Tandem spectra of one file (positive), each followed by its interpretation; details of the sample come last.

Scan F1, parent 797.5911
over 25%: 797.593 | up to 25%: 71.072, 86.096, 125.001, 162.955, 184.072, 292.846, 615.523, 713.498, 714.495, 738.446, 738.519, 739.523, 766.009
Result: Losses from the precursor: C3H9N to 738.519. Low-mass fragments fit 86.096 C5H12N+. No formula scored well. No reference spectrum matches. Retention 550 s.

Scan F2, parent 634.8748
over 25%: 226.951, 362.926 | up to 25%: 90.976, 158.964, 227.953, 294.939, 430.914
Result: Likely inorganic or metal-containing ion. (p = 0.80). Retention 818 s.

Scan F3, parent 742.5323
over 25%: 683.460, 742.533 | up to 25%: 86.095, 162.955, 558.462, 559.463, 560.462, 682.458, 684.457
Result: C39H78NNaO8P+; most likely C39H78NO8P as [M+Na]+. No structure assigned. Class: Glycerophospholipids. (p = 0.79). Retention 576 s.
Fragment ions: 742.533: precursor; 684.457: C35H68NNaO8P+; 683.460: C36H69NaO8P+

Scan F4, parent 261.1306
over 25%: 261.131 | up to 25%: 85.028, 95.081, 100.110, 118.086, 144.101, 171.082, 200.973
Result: Best ion formula, uncertain: C10H22NaO6+. Another ion of the same compound would help confirm this. Retention 769 s.

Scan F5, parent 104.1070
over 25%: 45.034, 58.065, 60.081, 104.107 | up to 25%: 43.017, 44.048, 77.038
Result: [M]+ of C5H14NO; probably Choline, C[N+](C)(C)CCO or a near isomer. Class: Organonitrogen compounds. (p = 0.87). Retention 812 s.
Fragment ions: 104.107: precursor; 60.081: C3H10N+; 58.065: C3H8N+; 45.034: C2H5O+
Chance of each structure for C5H14NO [M]+: Choline, C[N+](C)(C)CCO 0.47; not listed 0.53

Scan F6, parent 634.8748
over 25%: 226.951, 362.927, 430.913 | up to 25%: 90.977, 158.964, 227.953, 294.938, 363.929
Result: Likely inorganic or metal-containing ion. (p = 0.80). Retention 784 s.

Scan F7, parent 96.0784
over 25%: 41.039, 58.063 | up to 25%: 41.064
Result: Best ion formula, uncertain: C4H11NNa+. (p = 0.54). Retention 766 s.
Fragment ions: 41.039: C3H5+
Chance of each structure for C4H11N [M+Na]+: Diethylamine, CCNCC 0.37; not listed 0.63

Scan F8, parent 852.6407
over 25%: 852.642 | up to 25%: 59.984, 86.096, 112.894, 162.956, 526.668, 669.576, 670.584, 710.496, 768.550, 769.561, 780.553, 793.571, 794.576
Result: C47H92NNaO8P+; most likely C47H92NO8P as [M+Na]+. No structure assigned. Class: Glycerophospholipids. (p = 0.78). Retention 535 s.
Fragment ions: 852.642: precursor; 793.571: C44H83NaO8P+; 780.553: C42H80NNaO8P+; 768.550: C41H80NNaO8P+; 670.584: C38H82NNaO4P+; 669.576: C42H78NaO4+; 86.096: C5H12N+

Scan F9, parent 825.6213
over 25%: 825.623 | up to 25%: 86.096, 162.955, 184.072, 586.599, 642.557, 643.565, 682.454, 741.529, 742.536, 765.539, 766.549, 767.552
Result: Losses from the precursor: C3H9N to 766.549. Low-mass fragments fit 86.096 C5H12N+. No formula scored well. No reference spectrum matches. Retention 533 s.

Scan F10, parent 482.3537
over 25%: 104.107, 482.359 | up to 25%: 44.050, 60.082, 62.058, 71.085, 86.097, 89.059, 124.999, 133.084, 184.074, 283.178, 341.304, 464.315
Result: Low-mass fragments fit 104.107 C5H14NO+, 44.050 C2H6N+. No formula scored well. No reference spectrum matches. Retention 762 s.

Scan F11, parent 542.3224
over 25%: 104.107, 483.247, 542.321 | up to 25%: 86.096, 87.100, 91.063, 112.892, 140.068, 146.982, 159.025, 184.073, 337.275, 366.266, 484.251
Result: C26H50NNaO7P+; most likely C26H50NO7P as [M+Na]+. No structure assigned. Class: Glycerophospholipids. (p = 0.96). Retention 752 s.
Fragment ions: 542.321: precursor; 483.247: C23H41NaO7P+; 146.982: C2H5NaO4P+; 104.107: C5H14NO+; 86.096: C5H12N+

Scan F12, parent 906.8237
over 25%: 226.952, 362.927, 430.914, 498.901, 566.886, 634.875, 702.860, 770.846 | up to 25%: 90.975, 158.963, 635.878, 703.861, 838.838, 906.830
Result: Probably not a sample metabolite as such: salt cluster ion, C13H13O26Na14+. (p = 0.70). Retention 793 s.

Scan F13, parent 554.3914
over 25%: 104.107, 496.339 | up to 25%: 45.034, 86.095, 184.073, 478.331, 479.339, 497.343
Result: C26H57N3O7P+; most likely C26H53N2O7P as [M+NH4]+. No structure assigned. (p = 0.70). Retention 711 s.
Fragment ions: 496.339: C24H51NO7P+; 478.331: C24H49NO6P+; 184.073: C5H15NO4P+; 104.107: C5H14NO+

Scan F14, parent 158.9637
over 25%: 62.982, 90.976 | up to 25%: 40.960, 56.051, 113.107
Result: Likely inorganic or metal-containing ion. (p = 0.65). Retention 782 s.

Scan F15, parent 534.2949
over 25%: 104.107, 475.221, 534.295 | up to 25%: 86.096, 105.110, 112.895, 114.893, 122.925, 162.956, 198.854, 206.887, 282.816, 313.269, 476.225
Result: Likely the lipid LPC 16:0 (C24H50NO7P, [M+K]+). (p = 0.77). Retention 548 s.
Fragment ions: 534.295: precursor; 475.221: C21H41KO7P+; 162.956: C2H5KO4P+; 104.107: C5H14NO+; 86.096: C5H12N+

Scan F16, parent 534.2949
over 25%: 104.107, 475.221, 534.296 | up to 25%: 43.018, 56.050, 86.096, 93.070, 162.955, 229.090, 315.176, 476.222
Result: Likely the lipid LPC 16:0 (C24H50NO7P, [M+K]+). (p = 0.82). Retention 712 s.
Fragment ions: 534.296: precursor; 475.221: C21H41KO7P+; 104.107: C5H14NO+; 86.096: C5H12N+

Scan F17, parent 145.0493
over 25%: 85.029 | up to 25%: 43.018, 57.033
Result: The ion is C6H9O4+. (p = 0.99). Retention 691 s.
Fragment ions: 85.029: C4H5O2+; 57.033: C3H5O+; 43.018: C2H3O+

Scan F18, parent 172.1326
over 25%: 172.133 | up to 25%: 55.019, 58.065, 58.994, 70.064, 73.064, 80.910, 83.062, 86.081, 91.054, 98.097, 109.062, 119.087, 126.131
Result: C9H18NO2+; most likely C9H17NO2 as [M+H]+. No structure assigned. (p = 0.87). Retention 638 s.
Fragment ions: 172.133: precursor; 98.097: C6H12N+; 91.054: C7H7+; 73.064: C4H9O+; 58.065: C3H8N+; 55.019: C3H3O+

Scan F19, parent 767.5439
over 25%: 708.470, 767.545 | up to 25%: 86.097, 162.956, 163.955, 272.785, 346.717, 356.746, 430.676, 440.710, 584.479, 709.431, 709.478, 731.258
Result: Losses from the precursor: C3H9N to 708.470. Low-mass fragments fit 86.097 C5H12N+. No formula scored well. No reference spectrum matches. Retention 561 s.

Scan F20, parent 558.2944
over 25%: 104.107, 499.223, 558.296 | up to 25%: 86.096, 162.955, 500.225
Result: Likely the lipid LPC 18:2 (C26H50NO7P, [M+K]+). (p = 0.80). Retention 539 s.
Fragment ions: 558.296: precursor; 499.223: C23H41KO7P+; 162.955: C2H5KO4P+; 104.107: C5H14NO+; 86.096: C5H12N+

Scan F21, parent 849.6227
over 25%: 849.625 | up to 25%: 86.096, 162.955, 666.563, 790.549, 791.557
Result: Losses from the precursor: C3H9N to 790.549. Low-mass fragments fit 86.096 C5H12N+. No formula scored well. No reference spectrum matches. Retention 520 s.

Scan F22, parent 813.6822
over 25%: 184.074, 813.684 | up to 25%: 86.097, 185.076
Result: Likely the lipid SM 42:2;O2 (C47H93N2O6P, [M+H]+). (p = 0.85). Retention 521 s.
Fragment ions: 813.684: precursor; 184.074: C5H15NO4P+

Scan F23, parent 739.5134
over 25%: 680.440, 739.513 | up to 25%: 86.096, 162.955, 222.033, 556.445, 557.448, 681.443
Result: Losses from the precursor: C3H9N to 680.440. Low-mass fragments fit 86.096 C5H12N+. No formula scored well. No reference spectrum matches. Retention 600 s.

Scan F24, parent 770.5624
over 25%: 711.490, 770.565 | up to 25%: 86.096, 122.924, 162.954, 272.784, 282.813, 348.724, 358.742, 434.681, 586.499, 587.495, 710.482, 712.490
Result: Tentatively the lipid PC 33:0 (C41H82NO8P, [M+Na]+). (p = 0.65). Retention 574 s.
Fragment ions: 770.565: precursor; 711.490: C38H73NaO8P+; 86.096: C5H12N+

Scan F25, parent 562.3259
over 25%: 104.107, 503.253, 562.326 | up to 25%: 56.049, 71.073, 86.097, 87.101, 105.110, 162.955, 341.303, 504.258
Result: Likely the lipid LPC 18:0 (C26H54NO7P, [M+K]+). (p = 0.78). Retention 582 s.
Fragment ions: 562.326: precursor; 503.253: C23H45KO7P+; 162.955: C2H5KO4P+; 104.107: C5H14NO+; 86.097: C5H12N+

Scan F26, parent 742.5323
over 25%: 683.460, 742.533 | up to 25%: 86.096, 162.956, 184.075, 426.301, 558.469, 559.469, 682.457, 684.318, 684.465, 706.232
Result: C39H78NNaO8P+; most likely C39H78NO8P as [M+Na]+. No structure assigned. Class: Glycerophospholipids. (p = 0.79). Retention 538 s.
Fragment ions: 742.533: precursor; 683.460: C36H69NaO8P+; 559.469: C34H64NaO4+; 184.075: C12H10NO+; 86.096: C5H12N+

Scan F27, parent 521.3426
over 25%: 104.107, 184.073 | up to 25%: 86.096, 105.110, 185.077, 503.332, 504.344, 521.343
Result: Likely the lipid LPC 18:2 (C26H50NO7P, [M+H]+). The selected precursor is its M+1 isotope peak. (p = 0.80). Retention 624 s.

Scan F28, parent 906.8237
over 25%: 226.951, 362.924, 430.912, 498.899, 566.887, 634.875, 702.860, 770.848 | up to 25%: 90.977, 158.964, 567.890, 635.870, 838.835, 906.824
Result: Probably not a sample metabolite as such: salt cluster ion, C13H13O26Na14+. (p = 0.70). Retention 832 s.

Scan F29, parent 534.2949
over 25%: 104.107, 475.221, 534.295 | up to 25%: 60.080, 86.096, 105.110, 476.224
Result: Likely the lipid LPC 16:0 (C24H50NO7P, [M+K]+). (p = 0.83). Retention 744 s.
Fragment ions: 534.295: precursor; 475.221: C21H41KO7P+; 104.107: C5H14NO+; 86.096: C5H12N+

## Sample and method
Organism or sample type: Homo sapiens
Acquired on: 6545 Q-TOF LC/MS
Dose: 10 uL injection
Dataset: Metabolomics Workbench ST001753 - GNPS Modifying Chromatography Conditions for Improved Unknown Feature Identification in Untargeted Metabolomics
